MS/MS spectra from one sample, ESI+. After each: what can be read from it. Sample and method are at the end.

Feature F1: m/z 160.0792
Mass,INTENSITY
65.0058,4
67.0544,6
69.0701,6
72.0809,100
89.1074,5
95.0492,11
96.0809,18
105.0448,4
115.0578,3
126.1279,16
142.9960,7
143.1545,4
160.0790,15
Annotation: Likely 6-methylsulfinylhexanenitrile, C[S+]([O-])CCCCCC#N (C7H13NOS, [M+H]+). Estimated probability 0.72. The spectrum may be mixed. Retention time: 625 s. Energy setting: 30.
Fragment ions: 67.0544 C5H7+ loss of C2H7NOS; 69.0701 C5H9+ loss of C2H5NOS; 72.0809 C4H10N+ loss of C3H4OS; 95.0492 C6H7O+ loss of CH7NS; 96.0809 C6H10N+ (*CCCCCC#N); 160.0790 C7H14NOS+ precursor
Chance of each structure for C7H13NOS [M+H]+: 6-methylsulfinylhexanenitrile, C[S+]([O-])CCCCCC#N (0.72); none of these (0.28)

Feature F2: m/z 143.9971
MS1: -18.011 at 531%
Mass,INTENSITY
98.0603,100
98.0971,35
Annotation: Likely inorganic or metal-containing ion. A better scan would help confirm this. Estimated probability 0.78. Retention time: 625 s. Energy setting: 30.

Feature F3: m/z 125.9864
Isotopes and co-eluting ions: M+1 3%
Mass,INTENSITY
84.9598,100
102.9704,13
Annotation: Likely calcium adduct ion: CaC3H4NO2+. Estimated probability 0.65. Retention time: 624 s. Energy setting: 30.

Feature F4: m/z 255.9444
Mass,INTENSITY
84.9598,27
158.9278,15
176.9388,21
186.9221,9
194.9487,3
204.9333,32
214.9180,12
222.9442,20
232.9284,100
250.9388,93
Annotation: Likely inorganic or metal-containing ion. Estimated probability 0.80. Retention time: 624 s. Energy setting: 30.

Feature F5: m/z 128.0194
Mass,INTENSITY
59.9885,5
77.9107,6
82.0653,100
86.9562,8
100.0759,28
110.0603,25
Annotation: Likely inorganic or metal-containing ion. A better scan would help confirm this. Estimated probability 0.78. The spectrum may be mixed. Retention time: 626 s. Energy setting: 30.

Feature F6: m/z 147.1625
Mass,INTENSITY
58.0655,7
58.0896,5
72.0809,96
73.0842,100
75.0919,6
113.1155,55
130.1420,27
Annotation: Fragments with one fitting formula: 75.0919 C3H11N2+, 72.0809 C4H10N+, 58.0655 C3H8N+. The spectrum may be mixed. Retention time: 625 s. Energy setting: 30.

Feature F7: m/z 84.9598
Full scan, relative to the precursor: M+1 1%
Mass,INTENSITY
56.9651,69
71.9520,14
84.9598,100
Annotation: Likely inorganic or metal-containing ion. Estimated probability 0.80. Retention time: 625 s. Energy setting: 30.

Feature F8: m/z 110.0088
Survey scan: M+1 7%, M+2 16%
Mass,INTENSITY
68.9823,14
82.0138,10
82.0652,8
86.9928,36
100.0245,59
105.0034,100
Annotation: Likely magnesium adduct ion: MgC3H4NO2+. Estimated probability 0.96. Retention time: 626 s. Energy setting: 30.

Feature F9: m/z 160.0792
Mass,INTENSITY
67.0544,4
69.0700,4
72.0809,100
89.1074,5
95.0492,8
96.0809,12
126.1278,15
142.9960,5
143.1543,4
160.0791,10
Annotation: Likely 6-methylsulfinylhexanenitrile, C[S+]([O-])CCCCCC#N (C7H13NOS, [M+H]+). Estimated probability 0.72. The spectrum may be mixed. Retention time: 622 s. Energy setting: 30.
Fragment ions: 67.0544 C5H7+ loss of C2H7NOS; 69.0700 C5H9+ loss of C2H5NOS; 72.0809 C4H10N+ loss of C3H4OS; 95.0492 C6H7O+ loss of CH7NS; 96.0809 C6H10N+ (*CCCCCC#N); 160.0791 C7H14NOS+ precursor
Chance of each structure for C7H13NOS [M+H]+: 6-methylsulfinylhexanenitrile, C[S+]([O-])CCCCCC#N (0.72); none of these (0.28)

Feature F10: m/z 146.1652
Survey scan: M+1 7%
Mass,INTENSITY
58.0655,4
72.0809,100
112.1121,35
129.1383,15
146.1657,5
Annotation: Likely spermidine, NCCCCNCCCN (C7H19N3, [M+H]+). Class: Organonitrogen compounds. Estimated probability 0.70. Retention time: 622 s. Energy setting: 30.
Fragment ions: 72.0809 C4H10N+ (*CCCCN); 129.1383 C7H17N2+ loss of NH3; 146.1657 C7H20N3+ precursor
Chance of each structure for C7H19N3 [M+H]+: spermidine, NCCCCNCCCN (0.70); none of these (0.30)

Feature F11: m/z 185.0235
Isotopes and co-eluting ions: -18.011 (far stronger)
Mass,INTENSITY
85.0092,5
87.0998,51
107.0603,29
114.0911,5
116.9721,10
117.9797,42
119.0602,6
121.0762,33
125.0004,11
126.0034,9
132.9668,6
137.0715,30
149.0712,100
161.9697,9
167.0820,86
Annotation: Likely inorganic or metal-containing ion. A better scan would help confirm this. Estimated probability 0.78. Retention time: 623 s. Energy setting: 30.

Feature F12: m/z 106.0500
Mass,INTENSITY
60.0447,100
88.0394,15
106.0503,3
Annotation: [M+H]+ of C3H7NO3; best candidate, uncertain: SERINE, NC(CO)C(=O)O. Class: Carboxylic acids and derivatives. Estimated probability 0.62. Retention time: 624 s. Energy setting: 30.
Fragment ions: 60.0447 C2H6NO+ loss of CH2O2; 88.0394 C3H6NO2+ loss of H2O; 106.0503 C3H8NO3+ precursor
Chance of each structure for C3H7NO3 [M+H]+: SERINE, NC(CO)C(=O)O (0.62); none of these (0.38)

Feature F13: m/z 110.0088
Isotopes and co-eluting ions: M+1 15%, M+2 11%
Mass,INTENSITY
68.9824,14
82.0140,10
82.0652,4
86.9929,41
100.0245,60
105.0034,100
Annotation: Likely magnesium adduct ion: MgC3H4NO2+. Estimated probability 0.96. Retention time: 622 s. Energy setting: 30.

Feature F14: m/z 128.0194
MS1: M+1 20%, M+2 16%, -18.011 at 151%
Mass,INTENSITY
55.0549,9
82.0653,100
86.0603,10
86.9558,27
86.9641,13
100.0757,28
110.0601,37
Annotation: Likely inorganic or metal-containing ion. A better scan would help confirm this. Estimated probability 0.78. Retention time: 622 s. Energy setting: 30.

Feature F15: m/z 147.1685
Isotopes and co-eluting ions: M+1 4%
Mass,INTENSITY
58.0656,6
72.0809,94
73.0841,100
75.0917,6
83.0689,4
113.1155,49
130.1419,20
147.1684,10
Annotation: The ion is C7H20N3+. What was isolated is the M+1 isotope of that ion. Retention time: 622 s. Energy setting: 30.

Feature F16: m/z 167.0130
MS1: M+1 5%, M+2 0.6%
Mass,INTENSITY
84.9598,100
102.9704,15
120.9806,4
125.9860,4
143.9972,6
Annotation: Likely inorganic or metal-containing ion. Estimated probability 0.80. Retention time: 625 s. Energy setting: 30.

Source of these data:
Species: Arabidopsis thaliana
Instrument: Thermo Q Exactive HF hybrid Orbitrap
Sample: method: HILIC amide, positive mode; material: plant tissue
Study: Arabidopsis Nit1 knockout metabolomics
